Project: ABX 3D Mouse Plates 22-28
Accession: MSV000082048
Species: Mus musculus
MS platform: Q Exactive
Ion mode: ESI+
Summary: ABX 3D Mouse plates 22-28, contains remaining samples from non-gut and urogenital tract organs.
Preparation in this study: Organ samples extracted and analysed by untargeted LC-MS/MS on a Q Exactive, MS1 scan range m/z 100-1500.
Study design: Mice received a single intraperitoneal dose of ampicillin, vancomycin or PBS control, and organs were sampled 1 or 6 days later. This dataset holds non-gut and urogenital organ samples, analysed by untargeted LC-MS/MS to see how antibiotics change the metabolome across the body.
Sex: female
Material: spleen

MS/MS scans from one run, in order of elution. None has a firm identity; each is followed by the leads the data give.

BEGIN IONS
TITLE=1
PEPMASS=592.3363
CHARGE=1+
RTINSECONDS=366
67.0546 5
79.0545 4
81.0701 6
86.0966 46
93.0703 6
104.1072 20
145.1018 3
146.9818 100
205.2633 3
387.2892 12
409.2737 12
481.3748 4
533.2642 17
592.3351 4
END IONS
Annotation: Probably LPC 22:5, C30H52NO7P, as [M+Na]+. (p = 0.81).
Peaks: 67.0546 C5H7+; 79.0545 C6H7+; 81.0701 C6H9+; 86.0966 C5H12N+; 93.0703 C7H9+; 104.1072 C5H14NO+; 146.9818 C2H5NaO4P+; 387.2892 C25H39O3+; 409.2737 C27H37O3+; 533.2642 C27H43NaO7P+ (C3H9N lost); 592.3351 precursor

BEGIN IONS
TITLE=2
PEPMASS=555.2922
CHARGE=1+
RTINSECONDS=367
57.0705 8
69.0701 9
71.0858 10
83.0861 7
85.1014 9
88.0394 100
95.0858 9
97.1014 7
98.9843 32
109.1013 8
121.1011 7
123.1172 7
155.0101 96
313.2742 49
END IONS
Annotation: Tentative composition C25H48O11P+. A better scan would help confirm this. (p = 0.86).
Peaks: 57.0705 C4H9+; 69.0701 C5H9+; 71.0858 C5H11+; 83.0861 C6H11+; 85.1014 C6H13+; 95.0858 C7H11+; 97.1014 C7H13+; 98.9843 H4O4P+; 109.1013 C8H13+; 121.1011 C9H13+; 123.1172 C9H15+; 155.0101 C3H8O5P+; 313.2742 C19H37O3+

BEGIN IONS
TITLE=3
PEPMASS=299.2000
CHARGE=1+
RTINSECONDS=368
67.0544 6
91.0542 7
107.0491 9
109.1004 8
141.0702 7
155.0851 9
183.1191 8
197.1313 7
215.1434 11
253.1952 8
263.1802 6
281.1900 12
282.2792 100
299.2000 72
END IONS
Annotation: The ion is C20H27O2+. Some main peaks are unassigned, so the spectrum may be mixed.
